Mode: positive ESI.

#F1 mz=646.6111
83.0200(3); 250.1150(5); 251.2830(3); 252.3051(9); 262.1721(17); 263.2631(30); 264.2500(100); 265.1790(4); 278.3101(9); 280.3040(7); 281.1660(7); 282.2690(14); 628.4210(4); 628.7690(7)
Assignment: Composition C40H81NNaO3+; not identified further. Another ion of the same compound would help confirm this. RT = 34.3 min

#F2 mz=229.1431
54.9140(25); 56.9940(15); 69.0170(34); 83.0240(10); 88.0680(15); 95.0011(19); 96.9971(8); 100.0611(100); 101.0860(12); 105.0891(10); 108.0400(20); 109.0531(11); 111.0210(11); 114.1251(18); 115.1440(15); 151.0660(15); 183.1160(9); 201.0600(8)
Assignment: Unassigned. RT = 34.3 min

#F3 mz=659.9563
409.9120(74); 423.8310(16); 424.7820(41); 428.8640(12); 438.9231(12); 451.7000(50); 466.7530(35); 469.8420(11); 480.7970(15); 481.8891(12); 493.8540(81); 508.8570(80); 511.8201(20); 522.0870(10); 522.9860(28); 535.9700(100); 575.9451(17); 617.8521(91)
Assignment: Reads as inorganic or metal-containing ion. Confidence 0.65. RT = 34.3 min

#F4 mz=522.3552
104.1251(68); 184.0361(100) <C4H11NO5P+>; 450.9540(5); 504.3441(15) <C26H51NO6P+ (H2O lost)>
Assignment: Best ion formula, uncertain: C26H53NO7P+. Confidence 0.57. RT = 34.3 min

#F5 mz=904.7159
104.0891(5); 147.0190(8); 183.7820(5); 184.0851(100); 305.9051(6); 313.2501(4) <C20H34NaO+>; 341.2661(11) <C18H38NaO4+>; 603.7010(7); 619.5721(5); 626.5930(3); 627.4390(16) <C35H64O7P+>; 627.7401(6); 845.5831(5); 845.9320(3)
Assignment: Tentatively the lipid PC O-44:3 (C52H100NO7P, [M+Na]+). Another ion of the same compound would help confirm this. Confidence 0.57. RT = 34.4 min

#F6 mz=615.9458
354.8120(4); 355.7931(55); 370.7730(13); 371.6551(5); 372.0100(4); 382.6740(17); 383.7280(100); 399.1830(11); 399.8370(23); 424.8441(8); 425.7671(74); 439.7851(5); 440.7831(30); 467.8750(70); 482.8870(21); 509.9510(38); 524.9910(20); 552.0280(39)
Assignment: Reads as inorganic or metal-containing ion. Confidence 0.65. RT = 34.4 min

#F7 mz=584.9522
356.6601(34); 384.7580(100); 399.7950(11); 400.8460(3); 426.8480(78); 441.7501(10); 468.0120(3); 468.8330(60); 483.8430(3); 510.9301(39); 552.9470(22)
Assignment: Reads as inorganic or metal-containing ion. Confidence 0.65. RT = 34.4 min

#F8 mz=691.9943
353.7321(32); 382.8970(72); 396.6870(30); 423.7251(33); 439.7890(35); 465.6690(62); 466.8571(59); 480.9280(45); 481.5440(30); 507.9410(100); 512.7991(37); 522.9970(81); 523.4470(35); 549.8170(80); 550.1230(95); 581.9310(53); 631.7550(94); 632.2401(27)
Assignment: Reads as inorganic or metal-containing ion. Confidence 0.65. RT = 34.4 min

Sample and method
Organism or sample type: Homo sapiens
MS platform: Orbitrap Eclipse
Material: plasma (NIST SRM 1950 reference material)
Method: MS/MS in quadrupole linear ion trap
Dataset: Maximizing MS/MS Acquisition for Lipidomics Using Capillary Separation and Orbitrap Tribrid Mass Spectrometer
